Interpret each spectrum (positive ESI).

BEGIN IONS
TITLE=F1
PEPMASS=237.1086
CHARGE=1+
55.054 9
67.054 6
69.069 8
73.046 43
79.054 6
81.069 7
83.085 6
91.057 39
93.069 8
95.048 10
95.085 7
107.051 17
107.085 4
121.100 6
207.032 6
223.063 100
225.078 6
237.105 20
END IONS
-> Likely siloxane background ion. Observed at 735 s.

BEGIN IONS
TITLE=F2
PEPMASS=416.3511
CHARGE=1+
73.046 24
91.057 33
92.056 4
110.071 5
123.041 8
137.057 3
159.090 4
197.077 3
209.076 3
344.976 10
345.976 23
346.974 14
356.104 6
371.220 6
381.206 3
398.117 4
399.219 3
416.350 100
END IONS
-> Fragments with one fitting formula: 159.090 C10H11N2+, 110.071 C5H8N3+. Formula: undetermined. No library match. Observed at 735 s.

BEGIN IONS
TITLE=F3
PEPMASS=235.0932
55.054 10 C4H7+
57.069 100 C4H9+
67.054 12 C5H7+
69.069 14 C5H9+
79.054 8 C6H7+
81.069 18 C6H9+
91.053 12 C7H7+
93.069 12 C7H9+
95.085 13 C7H11+
105.069 12 C8H9+
107.085 9 C8H11+
119.085 9 C9H11+
129.068 7 C10H9+
133.101 7 C10H13+
149.022 17
179.106 53
189.054 10
235.091 19 precursor
END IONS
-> Best ion formula, uncertain: C11H16NaO4+. Observed at 736 s.

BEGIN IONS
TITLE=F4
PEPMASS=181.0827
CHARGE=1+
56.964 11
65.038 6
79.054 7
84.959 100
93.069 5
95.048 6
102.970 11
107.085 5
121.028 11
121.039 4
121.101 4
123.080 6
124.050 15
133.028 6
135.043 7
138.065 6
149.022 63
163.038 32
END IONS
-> Best ion formula, uncertain: C8H14NaO3+. The call may need more than this one scan. Much of the strong signal is not assigned to this ion. Observed at 736 s.

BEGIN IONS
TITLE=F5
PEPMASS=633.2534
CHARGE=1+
101.023 22 C4H5O3+
146.096 14 C10H12N+
174.090 95 C11H12NO+
189.101 73 C11H13N2O+
191.117 44 C11H15N2O+
215.081 17 C12H11N2O2+
217.096 32 C12H13N2O2+
231.112 15 C13H15N2O2+
241.096 18 C14H13N2O2+
255.112 75 C15H15N2O2+
273.122 14 C15H17N2O3+
283.107 31 C16H15N2O3+
291.133 36 C15H19N2O4+
299.138 100
301.117 39 C16H17N2O4+
315.133 33
333.143 22
633.254 18 precursor
END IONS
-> Best ion formula, uncertain: C33H37N4O9+. The call may need more than this one scan. Observed at 736 s.

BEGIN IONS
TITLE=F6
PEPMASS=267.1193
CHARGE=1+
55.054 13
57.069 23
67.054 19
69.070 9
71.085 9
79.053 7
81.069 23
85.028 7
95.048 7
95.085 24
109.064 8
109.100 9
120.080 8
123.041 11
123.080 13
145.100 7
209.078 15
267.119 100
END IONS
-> Fragments with one fitting formula: 123.080 C8H11O+, 120.080 C8H10N+, 109.100 C8H13+, 109.064 C7H9O+, 95.085 C7H11+, 95.048 C6H7O+, 85.028 C4H5O2+, 81.069 C6H9+, 79.053 C6H7+, 71.085 C5H11+, 69.070 C5H9+, 67.054 C5H7+, 57.069 C4H9+, 55.054 C4H7+. Ranked ion formulas (unconfirmed): C18H19S+ (55% of fragment height); C12H20NaO5+ (92% of fragment height). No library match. Observed at 736 s.

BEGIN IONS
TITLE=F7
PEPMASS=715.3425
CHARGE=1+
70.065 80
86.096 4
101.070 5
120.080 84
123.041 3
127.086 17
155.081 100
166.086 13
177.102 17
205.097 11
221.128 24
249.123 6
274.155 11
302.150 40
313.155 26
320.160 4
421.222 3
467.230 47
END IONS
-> Fragments with one fitting formula: 155.081 C7H11N2O2+, 127.086 C6H11N2O+, 120.080 C8H10N+, 70.065 C4H8N+. Formula: undetermined. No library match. Observed at 736 s.

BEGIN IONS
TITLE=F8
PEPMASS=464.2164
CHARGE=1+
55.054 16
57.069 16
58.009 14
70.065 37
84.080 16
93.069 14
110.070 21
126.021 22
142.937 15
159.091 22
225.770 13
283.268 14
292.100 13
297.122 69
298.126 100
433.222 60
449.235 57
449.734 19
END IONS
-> The ion is C26H30N3O5+. A better scan would help confirm this. Observed at 736 s.

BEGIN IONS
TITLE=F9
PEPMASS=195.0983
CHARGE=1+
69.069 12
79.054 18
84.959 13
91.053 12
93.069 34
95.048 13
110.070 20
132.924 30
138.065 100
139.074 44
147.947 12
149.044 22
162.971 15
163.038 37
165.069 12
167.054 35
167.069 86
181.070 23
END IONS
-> Best ion formula, uncertain: C9H16NaO3+. Possibly formed in the source. Observed at 737 s.

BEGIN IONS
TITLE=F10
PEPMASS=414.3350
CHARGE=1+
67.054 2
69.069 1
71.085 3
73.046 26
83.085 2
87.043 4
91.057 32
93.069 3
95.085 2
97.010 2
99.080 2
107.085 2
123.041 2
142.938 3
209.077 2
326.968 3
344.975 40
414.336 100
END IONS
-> Fragments with one fitting formula: 95.085 C7H11+, 93.069 C7H9+, 87.043 C4H7O2+, 83.085 C6H11+, 71.085 C5H11+, 67.054 C5H7+. Formula: undetermined. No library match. Observed at 737 s.

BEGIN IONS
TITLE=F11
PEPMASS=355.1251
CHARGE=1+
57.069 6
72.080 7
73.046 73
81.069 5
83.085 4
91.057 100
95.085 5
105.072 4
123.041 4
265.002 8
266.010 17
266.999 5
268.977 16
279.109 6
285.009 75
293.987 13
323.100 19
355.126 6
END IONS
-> Best ion formula, uncertain: C17H20N2NaO5+. Another ion of the same compound would help confirm this. Much of the strong signal is not assigned to this ion. Observed at 738 s.

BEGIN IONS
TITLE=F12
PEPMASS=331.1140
57.069 21 C4H9+
69.069 5 C5H9+
71.085 13 C5H11+
81.069 8 C6H9+
83.048 4 C5H7O+
85.101 6 C6H13+
88.075 5
95.085 11 C7H11+
109.100 6 C8H13+
158.096 6
171.103 5
174.127 6
183.098 74 C8H16NaO3+
189.015 17 C8H6NaO4+
301.169 34
315.185 8
316.193 21
331.115 100 precursor
END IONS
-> Best ion formula, uncertain: C16H20NaO6+. Another ion of the same compound would help confirm this. Observed at 739 s.

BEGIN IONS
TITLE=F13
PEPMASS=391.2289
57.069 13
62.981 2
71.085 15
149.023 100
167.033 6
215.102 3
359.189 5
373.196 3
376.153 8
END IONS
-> Fragments with one fitting formula: 71.085 C5H11+, 57.069 C4H9+. Formula: undetermined. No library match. Observed at 739 s.

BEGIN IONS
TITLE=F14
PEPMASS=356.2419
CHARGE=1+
57.070 12 C4H9+
60.081 28 C3H10N+
67.054 28 C5H7+
69.070 12 C5H9+
72.080 21 C4H10N+
73.046 31
79.054 23 C6H7+
81.070 9 C6H9+
83.049 13 C5H7O+
85.028 34 C4H5O2+
91.057 38
93.069 26 C7H9+
107.085 19 C8H11+
135.116 34 C10H15+
144.101 9 C7H14NO2+
153.127 100 C10H17O+
286.009 17
356.242 60 precursor
END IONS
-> C19H34NO5+; most likely C19H33NO5 as [M+H]+. No structure assigned. Observed at 739 s.

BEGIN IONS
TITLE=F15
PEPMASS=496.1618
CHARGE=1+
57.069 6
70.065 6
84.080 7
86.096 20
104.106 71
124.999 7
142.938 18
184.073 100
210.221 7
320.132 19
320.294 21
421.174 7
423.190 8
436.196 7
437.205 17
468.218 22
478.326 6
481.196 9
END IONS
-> Fragments with one fitting formula: 104.106 C5H14NO+, 86.096 C5H12N+, 84.080 C5H10N+, 70.065 C4H8N+, 57.069 C4H9+. Formula: undetermined. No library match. Observed at 739 s.

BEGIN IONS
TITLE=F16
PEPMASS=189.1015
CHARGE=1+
55.054 32 C4H7+
79.054 11 C6H7+
83.085 35
90.017 100
91.054 33 C7H7+
105.069 41 C8H9+
115.053 21 C9H7+
117.069 13 C9H9+
119.085 30 C9H11+
128.061 19 C10H8+•
133.064 11 C9H9O+
133.101 23 C10H13+
143.048 11 C10H7O+
143.085 15
145.064 11 C10H9O+
147.080 17 C10H11O+
161.095 22
189.103 29 precursor
END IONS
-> C11H13N2O+; most likely C11H12N2O as [M+H]+. No structure assigned. A better scan would help confirm this. Observed at 742 s.

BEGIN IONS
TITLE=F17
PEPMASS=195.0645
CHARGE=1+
67.054 17 C5H7+
79.054 21 C6H7+
81.069 34 C6H9+
91.054 15 C7H7+
93.069 31 C7H9+
95.085 15 C7H11+
107.085 19 C8H11+
110.071 21
132.924 30
135.044 16 C8H7O2+
135.080 16
138.066 100
149.044 16
163.038 97 C9H7O3+
165.069 21
167.055 30
180.093 16
181.070 22
END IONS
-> The ion is C10H11O4+. Observed at 743 s.

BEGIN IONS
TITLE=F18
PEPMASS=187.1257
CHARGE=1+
55.054 25 C4H7+
59.990 2
67.054 2
83.085 31 C6H11+
88.021 100 C3H6NS+
91.054 3
105.047 3
105.069 2
117.069 4
131.085 5
145.100 5
159.116 3
172.087 2
187.126 8 precursor
END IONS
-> [M+H]+ of C9H18N2S, probably 3-cyclohexyl-1,1-dimethylthiourea, CN(C)C(=S)NC1CCCCC1. Observed at 743 s.
Candidates for C9H18N2S [M+H]+, with the chance of each: 3-cyclohexyl-1,1-dimethylthiourea, CN(C)C(=S)NC1CCCCC1 75%; something else 25%

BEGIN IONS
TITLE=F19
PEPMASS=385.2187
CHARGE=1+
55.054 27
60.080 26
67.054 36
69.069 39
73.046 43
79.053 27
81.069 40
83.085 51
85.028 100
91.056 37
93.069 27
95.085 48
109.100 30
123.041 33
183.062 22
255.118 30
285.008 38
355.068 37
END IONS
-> Fragments with one fitting formula: 109.100 C8H13+, 95.085 C7H11+, 93.069 C7H9+, 85.028 C4H5O2+, 83.085 C6H11+, 81.069 C6H9+, 79.053 C6H7+, 69.069 C5H9+, 67.054 C5H7+, 60.080 C3H10N+, 55.054 C4H7+. Formula: undetermined. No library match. Observed at 743 s.

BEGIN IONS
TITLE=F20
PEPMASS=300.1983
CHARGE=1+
55.054 29 C4H7+
67.054 22 C5H7+
69.069 43 C5H9+
79.054 38 C6H7+
81.069 23 C6H9+
85.028 100 C4H5O2+
86.031 23
93.069 44 C7H9+
107.085 40 C8H11+
112.075 34 C6H10NO+
121.100 24 C9H13+
163.147 38 C12H19+
169.064 45
215.069 36
226.105 26
240.122 20
272.145 22
285.118 42
END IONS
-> The ion is C16H30NO2S+. A better scan would help confirm this. Observed at 744 s.

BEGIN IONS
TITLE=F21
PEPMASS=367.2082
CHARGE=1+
55.054 3
60.080 15
67.054 3
69.069 3
81.069 5 C6H9+
85.028 100 C4H5O2+
95.085 4
109.101 3
123.116 2
144.101 4
189.163 4
END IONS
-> Best ion formula, uncertain: C18H32NaO6+. Another ion of the same compound would help confirm this. Observed at 744 s.

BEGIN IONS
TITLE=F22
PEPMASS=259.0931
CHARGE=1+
55.054 11 C4H7+
56.964 5
57.069 7 C4H9+
58.065 5
67.054 5 C5H7+
69.069 4 C5H9+
79.054 5 C6H7+
81.069 6 C6H9+
93.069 6 C7H9+
95.085 4 C7H11+
97.100 6 C7H13+
107.085 7 C8H11+
125.096 4 C8H13O+
131.084 4 C10H11+
171.013 5
171.116 5
215.127 10
259.093 100 precursor
END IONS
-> C13H16NaO4+; most likely C13H16O4 as [M+Na]+. No structure assigned. Observed at 744 s.

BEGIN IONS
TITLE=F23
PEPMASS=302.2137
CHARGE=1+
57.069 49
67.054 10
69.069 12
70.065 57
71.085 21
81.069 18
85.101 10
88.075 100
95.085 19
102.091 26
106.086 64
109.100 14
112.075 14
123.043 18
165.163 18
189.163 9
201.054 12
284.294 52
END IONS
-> Ranked ion formulas (unconfirmed): C16H32NO2S+ (86% of fragment height). The first would be C16H31NO2S as [M+H]+. If C16H32NO2S+: assigned ions: 189.163 C14H21+, 165.163 C12H21+, 123.043 C7H7O2+, 112.075 C6H10NO+, 109.100 C8H13+, 106.086 C4H12NO2+, 102.091 C5H12NO+, 95.085 C7H11+, 88.075 C4H10NO+, 85.101 C6H13+, 81.069 C6H9+, 71.085 C5H11+, 70.065 C4H8N+, 69.069 C5H9+, 67.054 C5H7+, 57.069 C4H9+. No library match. Observed at 744 s.

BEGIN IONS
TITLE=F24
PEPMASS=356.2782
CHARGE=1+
55.054 15 C4H7+
60.081 13 C3H10N+
67.054 21 C5H7+
69.044 18
69.069 22 C5H9+
73.046 49
79.053 13 C6H7+
81.069 24 C6H9+
85.028 100 C4H5O2+
86.031 21
91.057 44
95.085 30 C7H11+
107.051 22
119.085 13 C9H11+
121.100 13 C9H13+
161.096 13 C11H13O+
287.006 27
342.997 16
END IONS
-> Tentatively the lipid CAR 13:1 (C20H37NO4, [M+H]+). Observed at 745 s.

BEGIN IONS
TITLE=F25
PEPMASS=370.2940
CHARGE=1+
60.080 13 C3H10N+
85.028 100 C4H5O2+
144.101 3
191.178 2
311.220 4 C18H31O4+
370.294 24 precursor
END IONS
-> C21H40NO4+; most likely C21H40NO4 as [M]+. No structure assigned. Class: Fatty Acyls. Observed at 745 s.

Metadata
Organism: Homo sapiens
Mass spectrometer: Orbitrap Fusion Lumos
Method: C18 HSS T3, positive mode
Extract: cold ethanol protein precipitation
Material: plasma (NIST RM 8231 suite)
Group: suite 3 material C
Title: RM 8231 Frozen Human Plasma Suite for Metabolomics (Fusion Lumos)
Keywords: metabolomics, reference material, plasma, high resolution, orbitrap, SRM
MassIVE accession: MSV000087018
